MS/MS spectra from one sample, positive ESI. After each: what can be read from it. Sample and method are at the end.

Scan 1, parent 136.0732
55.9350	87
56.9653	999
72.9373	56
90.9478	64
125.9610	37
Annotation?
Likely inorganic or metal-containing ion. Estimated probability 0.80. tR 0.9 min.

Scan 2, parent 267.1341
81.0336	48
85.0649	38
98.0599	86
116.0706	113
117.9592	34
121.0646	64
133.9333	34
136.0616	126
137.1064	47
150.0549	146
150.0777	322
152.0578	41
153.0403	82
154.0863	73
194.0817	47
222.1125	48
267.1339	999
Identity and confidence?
Ion formula C13H19N2O4+; adduct and structure open. This scan alone may not settle the call. tR 0.6 min.

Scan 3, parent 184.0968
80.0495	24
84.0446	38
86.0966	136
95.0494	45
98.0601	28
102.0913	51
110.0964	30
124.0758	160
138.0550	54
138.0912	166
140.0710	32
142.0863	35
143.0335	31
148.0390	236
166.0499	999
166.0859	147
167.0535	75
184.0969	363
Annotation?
Ion formula C9H14NO3+; adduct and structure open. Much of the strong signal is not assigned to this ion. tR 0.5 min.

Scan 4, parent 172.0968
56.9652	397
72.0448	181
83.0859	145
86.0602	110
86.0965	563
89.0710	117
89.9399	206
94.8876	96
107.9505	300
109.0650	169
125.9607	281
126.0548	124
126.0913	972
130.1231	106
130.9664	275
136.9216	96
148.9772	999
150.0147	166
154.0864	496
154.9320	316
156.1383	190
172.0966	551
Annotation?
Likely formula C8H13NO3 ([M+H]+, ion C8H14NO3+). tR 0.6 min.

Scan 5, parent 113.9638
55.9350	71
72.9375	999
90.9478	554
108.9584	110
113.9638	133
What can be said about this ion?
Reads as iron adduct ion (FeC2H4NO+). Estimated probability 0.97. tR 0.8 min.

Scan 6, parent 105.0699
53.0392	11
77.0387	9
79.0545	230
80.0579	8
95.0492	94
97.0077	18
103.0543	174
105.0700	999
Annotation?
Ion formula C8H9+; adduct and structure open. tR 0.6 min.

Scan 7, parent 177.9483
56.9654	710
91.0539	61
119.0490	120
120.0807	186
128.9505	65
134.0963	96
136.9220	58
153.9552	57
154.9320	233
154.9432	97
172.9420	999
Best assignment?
Likely inorganic or metal-containing ion. Estimated probability 0.80. tR 0.8 min.

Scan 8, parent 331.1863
69.8956	52
86.0963	101	C5H12N+
136.0624	83	C7H8N2O+•
152.0698	64	C8H10NO2+
205.0456	60	C6H9N2O6+
239.1748	71	C13H23N2O2+ (C2H4O4 lost)
285.1809	370	C14H25N2O4+ (CH2O2 lost)
324.8289	64
331.1866	999	C15H27N2O6+ precursor
What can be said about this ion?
Best ion formula, uncertain: C15H27N2O6+. Estimated probability 0.84. tR 0.6 min.

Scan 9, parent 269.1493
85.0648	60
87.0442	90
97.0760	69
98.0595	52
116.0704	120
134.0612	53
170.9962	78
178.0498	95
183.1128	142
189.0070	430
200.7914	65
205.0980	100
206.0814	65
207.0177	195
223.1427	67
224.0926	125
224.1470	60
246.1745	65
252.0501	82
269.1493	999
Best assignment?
Best ion formula, uncertain: C13H21N2O4+. This scan alone may not settle the call. tR 0.6 min.

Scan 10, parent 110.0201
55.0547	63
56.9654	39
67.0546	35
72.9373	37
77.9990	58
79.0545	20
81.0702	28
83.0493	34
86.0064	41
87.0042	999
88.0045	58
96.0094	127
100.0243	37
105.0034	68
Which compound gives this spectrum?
Reads as magnesium adduct ion (MgC2H4N3O+). Estimated probability 0.91. tR 0.7 min.

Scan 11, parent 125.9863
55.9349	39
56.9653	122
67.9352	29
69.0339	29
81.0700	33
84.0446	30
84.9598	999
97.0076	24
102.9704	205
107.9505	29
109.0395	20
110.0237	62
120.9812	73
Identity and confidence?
Reads as calcium adduct ion (CaC3H4NO2+). Estimated probability 0.65. tR 0.6 min.

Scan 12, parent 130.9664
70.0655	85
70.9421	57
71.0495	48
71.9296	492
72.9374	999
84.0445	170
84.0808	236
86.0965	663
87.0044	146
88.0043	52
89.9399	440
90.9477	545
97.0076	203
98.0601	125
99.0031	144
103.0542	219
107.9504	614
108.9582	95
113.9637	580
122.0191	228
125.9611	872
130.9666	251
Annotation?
Reads as iron adduct ion (FeC2H5NO2+). Estimated probability 0.97. tR 0.6 min.

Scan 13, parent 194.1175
58.0656	165	C3H8N+
84.9596	17
94.0649	16
107.0490	21
113.9638	67
131.9743	27
135.0441	541	C8H7O2+ (C3H9N lost)
136.0476	15
148.0762	15
149.0604	12
152.0704	12
170.9148	14
188.9247	45
194.1175	999	C11H16NO2+ precursor
What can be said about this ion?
Tentatively (4-carboxyphenyl)methyl-trimethylazanium, C[N+](C)(C)Cc1ccc(C(=O)O)cc1 (C11H16NO2, [M]+). Estimated probability 0.55. tR 0.6 min.
Structure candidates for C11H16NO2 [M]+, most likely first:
(4-carboxyphenyl)methyl-trimethylazanium, C[N+](C)(C)Cc1ccc(C(=O)O)cc1, p=55%
(3-carboxyphenyl)methyl-trimethylazanium, C[N+](C)(C)Cc1cccc(C(=O)O)c1, p=6%
other, p=39%

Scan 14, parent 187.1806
57.0704	69	C4H9+
85.0649	115	C5H9O+
86.0965	984	C5H12N+
87.0999	27
102.0913	29
103.1231	88	C5H15N2+ (C5H8O lost)
114.0915	65	C6H12NO+ (C4H11N lost)
117.0700	23
118.0652	212
142.0653	25
144.0807	218
144.1403	22
146.0601	999
170.0604	56
170.1539	343	C10H20NO+ (NH3 lost)
187.1805	487	C10H23N2O+ precursor
Identity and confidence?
Likely formula C10H22N2O ([M+H]+, ion C10H23N2O+). Class: Carboximidic acids and derivatives. Estimated probability 0.99. tR 0.9 min.
Structure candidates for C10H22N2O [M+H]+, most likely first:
C5:0 Cadaverine, CCCCC(=O)NCCCCCN (in silico), p=8%
N-(5-aminopentyl)-3-methylbutanamide, CC(C)CC(=O)NCCCCCN (in silico), p=4%
other, p=88%

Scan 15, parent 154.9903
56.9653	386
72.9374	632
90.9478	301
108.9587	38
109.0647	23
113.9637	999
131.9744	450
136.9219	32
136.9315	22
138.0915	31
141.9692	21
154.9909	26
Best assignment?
Likely inorganic or metal-containing ion. Estimated probability 0.80. tR 0.7 min.

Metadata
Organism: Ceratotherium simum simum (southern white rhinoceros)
MS platform: Q Exactive
Material: feces
Method: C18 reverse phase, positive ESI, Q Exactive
Latitude and longitude as deposited: 32.88 N, 117.23 W
Health: healthy
Setting: zoo
Sex: female
Extract: methanol-water (1:1)
Data set: SD Zoo - Rhino fecal samples 2019
Tags: Rhino, fecal
Repository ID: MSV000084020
